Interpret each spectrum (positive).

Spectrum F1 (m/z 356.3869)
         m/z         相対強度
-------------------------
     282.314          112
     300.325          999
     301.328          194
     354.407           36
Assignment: Tentative composition C23H50NO+. May be an in-source fragment. tR 11.0 min.

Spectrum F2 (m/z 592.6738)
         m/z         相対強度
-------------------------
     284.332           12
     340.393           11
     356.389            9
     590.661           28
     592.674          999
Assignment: Composition C41H86N+; not identified further. tR 11.5 min.

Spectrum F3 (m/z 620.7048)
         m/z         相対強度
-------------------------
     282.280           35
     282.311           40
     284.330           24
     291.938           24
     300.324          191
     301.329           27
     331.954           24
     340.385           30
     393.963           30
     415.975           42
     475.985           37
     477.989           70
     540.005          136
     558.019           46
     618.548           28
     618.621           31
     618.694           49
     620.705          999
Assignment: Likely inorganic or metal-containing ion. This scan alone may not settle the call. tR 11.6 min.

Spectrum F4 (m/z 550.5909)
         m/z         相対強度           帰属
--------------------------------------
     267.270          142   C18H35O+
     268.270           31
     282.319           50
     284.335           70
     296.331          132   C20H42N+
     297.334           32
     298.311           63  C19H40NO+
     298.345           22
     299.313           33
     300.321           38
     314.300           36
     326.388           20
     340.391           21
     356.388          292 C23H50NO+ (loss of C14H26)
     357.390           45
     534.590           31
     548.606           63
     550.595          999  precursor
Assignment: Tentative composition C37H76NO+. This scan alone may not settle the call. tR 11.8 min.

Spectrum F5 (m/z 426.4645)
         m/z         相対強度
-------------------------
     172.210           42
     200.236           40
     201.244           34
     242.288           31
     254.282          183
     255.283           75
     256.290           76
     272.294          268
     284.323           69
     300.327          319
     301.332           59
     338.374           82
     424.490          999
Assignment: Tentative composition C28H60NO+. This scan alone may not settle the call. tR 10.8 min.

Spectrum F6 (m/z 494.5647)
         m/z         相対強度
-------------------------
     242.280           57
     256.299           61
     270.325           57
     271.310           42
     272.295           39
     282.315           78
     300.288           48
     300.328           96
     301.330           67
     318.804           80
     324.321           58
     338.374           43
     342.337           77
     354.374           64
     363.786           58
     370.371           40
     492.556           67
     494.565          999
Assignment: Tentative composition C34H72N+. tR 12.0 min.

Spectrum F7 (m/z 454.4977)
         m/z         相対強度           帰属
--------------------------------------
      97.103           73
     159.193           66
     184.195           72
     200.234          119
     216.232          242  C13H30NO+
     217.241           99
     256.298           82
     279.237           65
     282.316          358 C19H40N+ (loss of C11H24O)
     284.331          519 C19H42N+ (loss of C11H22O)
     285.334          108
     298.310          125 C19H40NO+ (loss of C11H24)
     300.327          710 C19H42NO+ (loss of C11H22)
     301.329          265
     310.355           84
     328.359          459 C21H46NO+ (loss of C9H18)
     329.360          106
     452.520          999
Assignment: Tentative composition C30H64NO+. This scan alone may not settle the call. tR 10.9 min.

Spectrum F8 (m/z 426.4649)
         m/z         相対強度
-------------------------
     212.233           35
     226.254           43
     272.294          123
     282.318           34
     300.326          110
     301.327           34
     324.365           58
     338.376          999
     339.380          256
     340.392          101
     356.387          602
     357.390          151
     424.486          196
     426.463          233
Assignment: Composition C28H60NO+; not identified further. This scan alone may not settle the call. tR 11.8 min.

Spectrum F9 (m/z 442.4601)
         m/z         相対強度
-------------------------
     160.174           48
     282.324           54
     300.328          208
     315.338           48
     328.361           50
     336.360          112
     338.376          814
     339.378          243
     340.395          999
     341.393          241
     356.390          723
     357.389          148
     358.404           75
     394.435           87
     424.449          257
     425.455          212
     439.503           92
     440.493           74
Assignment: Tentative composition C28H60NO2+. This scan alone may not settle the call. tR 10.9 min.

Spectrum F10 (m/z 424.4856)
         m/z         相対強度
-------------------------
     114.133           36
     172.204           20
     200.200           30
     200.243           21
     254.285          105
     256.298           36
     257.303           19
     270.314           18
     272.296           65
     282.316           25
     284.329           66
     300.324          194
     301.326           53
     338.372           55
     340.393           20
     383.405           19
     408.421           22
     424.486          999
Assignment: Tentative composition C29H62N+. This scan alone may not settle the call. tR 10.8 min.

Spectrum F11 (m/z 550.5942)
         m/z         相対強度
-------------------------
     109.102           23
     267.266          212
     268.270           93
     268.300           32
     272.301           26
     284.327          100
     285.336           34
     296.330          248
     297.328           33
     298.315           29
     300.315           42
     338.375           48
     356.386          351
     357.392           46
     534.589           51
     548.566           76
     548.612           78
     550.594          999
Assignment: Tentative composition C37H76NO+. This scan alone may not settle the call. tR 11.1 min.

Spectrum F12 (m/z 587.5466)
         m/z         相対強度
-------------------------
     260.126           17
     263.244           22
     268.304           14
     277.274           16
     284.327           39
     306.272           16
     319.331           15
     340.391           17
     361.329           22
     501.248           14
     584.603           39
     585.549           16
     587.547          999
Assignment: Composition C36H72N2NaO2+; not identified further. This ion alone may not settle the call. tR 11.4 min.

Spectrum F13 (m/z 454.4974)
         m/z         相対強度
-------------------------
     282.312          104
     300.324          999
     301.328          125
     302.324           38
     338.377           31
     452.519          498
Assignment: Tentative composition C30H64NO+. This scan alone may not settle the call. tR 12.1 min.

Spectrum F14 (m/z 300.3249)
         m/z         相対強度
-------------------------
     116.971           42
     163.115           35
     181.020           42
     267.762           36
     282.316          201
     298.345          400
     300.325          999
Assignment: Composition C19H42NO+; not identified further. This scan alone may not settle the call. tR 10.9 min.

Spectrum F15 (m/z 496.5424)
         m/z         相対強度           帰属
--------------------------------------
     171.197           44
     174.194           59
     239.242           84
     256.299           65   C17H38N+
     282.301           67
     282.323           54
     284.332           49   C19H42N+
     285.331           51
     288.777           41
     297.292           59
     300.326          999 C19H42NO+ (loss of C14H28)
     301.331           92
     318.786           44
     342.353           52
     350.379           55
     352.331           52
     356.391           67 C23H50NO+ (loss of C10H20)
     494.563          771
Assignment: Composition C33H70NO+; not identified further. This scan alone may not settle the call. tR 11.7 min.

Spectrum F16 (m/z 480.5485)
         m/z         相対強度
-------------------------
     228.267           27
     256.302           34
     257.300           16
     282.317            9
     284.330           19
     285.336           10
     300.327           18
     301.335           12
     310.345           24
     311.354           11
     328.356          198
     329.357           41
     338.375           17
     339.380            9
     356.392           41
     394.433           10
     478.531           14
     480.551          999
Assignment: Tentative composition C33H70N+. This scan alone may not settle the call. tR 11.7 min.

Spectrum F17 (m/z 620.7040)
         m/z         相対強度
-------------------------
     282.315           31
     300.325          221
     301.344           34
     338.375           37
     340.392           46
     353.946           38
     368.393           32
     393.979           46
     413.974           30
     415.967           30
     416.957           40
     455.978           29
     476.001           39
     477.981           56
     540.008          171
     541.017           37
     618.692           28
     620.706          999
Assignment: Likely inorganic or metal-containing ion. This scan alone may not settle the call. tR 11.1 min.

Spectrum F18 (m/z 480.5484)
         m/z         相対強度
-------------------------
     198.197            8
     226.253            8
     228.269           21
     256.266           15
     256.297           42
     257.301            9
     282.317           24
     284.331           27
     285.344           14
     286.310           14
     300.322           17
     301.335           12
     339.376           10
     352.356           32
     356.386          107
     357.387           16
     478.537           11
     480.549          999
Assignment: Tentative composition C33H70N+. This scan alone may not settle the call. tR 11.1 min.

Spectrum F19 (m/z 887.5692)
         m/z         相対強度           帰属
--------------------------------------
     377.276           13 C17H37N4O5+
     460.225           16 C27H30N3O4+
     461.364           18
     515.248           31 C33H31N4O2+
     533.259           14 C35H35NO4+•
     548.267           17 C35H36N2O4+•
     575.259           23
     593.279           31 C35H37N4O5+
     767.635           20
     797.631           43
     798.636           25
     809.549           13 C51H73N2O6+ (loss of C4H2N2)
     827.558           35 C54H73N3O4+•
     828.554           26
     867.711           34
     868.736           15
     885.730           19
     887.570          999  precursor
Assignment: Tentative composition C55H75N4O6+. This scan alone may not settle the call. tR 10.8 min.

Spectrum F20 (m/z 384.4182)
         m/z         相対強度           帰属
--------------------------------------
     128.144           65    C8H18N+
     170.196          113
     184.204          137
     226.250           72
     240.265           90
     254.285          898 C17H36N+ (loss of C8H18O)
     255.285          340
     256.298          507
     272.294          999 C17H38NO+ (loss of C8H16)
     273.293          121
     274.295           64
     282.319          138
     283.319          135
     300.327          214 C19H42NO+ (loss of C6H12)
     301.324           69
     338.399           55
     382.437          108
     384.416          150  precursor
Assignment: Tentative composition C25H54NO+. tR 11.7 min.

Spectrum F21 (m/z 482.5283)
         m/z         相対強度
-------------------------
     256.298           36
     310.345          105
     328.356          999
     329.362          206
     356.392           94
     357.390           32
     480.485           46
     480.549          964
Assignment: Composition C32H68NO+; not identified further. This scan alone may not settle the call. tR 11.8 min.

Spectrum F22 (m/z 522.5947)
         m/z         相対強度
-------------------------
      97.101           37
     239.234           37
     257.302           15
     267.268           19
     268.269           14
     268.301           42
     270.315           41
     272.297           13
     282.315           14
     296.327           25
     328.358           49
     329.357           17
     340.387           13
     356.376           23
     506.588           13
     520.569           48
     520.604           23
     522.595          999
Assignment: Tentative composition C36H76N+. This scan alone may not settle the call. tR 11.8 min.

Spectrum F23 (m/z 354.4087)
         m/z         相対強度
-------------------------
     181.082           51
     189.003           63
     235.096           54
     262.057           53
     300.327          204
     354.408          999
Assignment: Tentative composition C24H52N+. tR 11.2 min.

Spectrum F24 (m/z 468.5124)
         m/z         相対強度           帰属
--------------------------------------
     251.244           38
     254.286           44   C17H36N+
     267.270           96
     272.295          999 C17H38NO+ (loss of C14H28)
     273.299           82
     282.317          102 C19H40N+ (loss of C12H26O)
     296.295          560
     297.298           85
     300.327          218 C19H42NO+ (loss of C12H24)
     301.329           65
     314.307          331
     315.313           88
     338.374           93
     340.390          110
     341.393           59
     356.389          135 C23H50NO+ (loss of C8H16)
     357.394           70
     466.533          361
Assignment: Tentative composition C31H66NO+. This scan alone may not settle the call. tR 10.9 min.

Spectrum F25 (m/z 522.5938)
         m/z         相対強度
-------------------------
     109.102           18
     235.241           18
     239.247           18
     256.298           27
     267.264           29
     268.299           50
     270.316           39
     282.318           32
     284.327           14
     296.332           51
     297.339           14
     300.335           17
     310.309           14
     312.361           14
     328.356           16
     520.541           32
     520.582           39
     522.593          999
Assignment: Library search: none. Formula candidates: C36H76N+ (score 0.31, explains 46%). By mass alone: 109.102 C8H13+. tR 11.3 min.

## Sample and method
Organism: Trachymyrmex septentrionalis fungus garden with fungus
Mass spectrometer: maXis
Method: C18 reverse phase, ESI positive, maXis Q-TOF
Material: fungus garden
Extract: dichloromethane-methanol 2:1
Strain: JKS1884
Study: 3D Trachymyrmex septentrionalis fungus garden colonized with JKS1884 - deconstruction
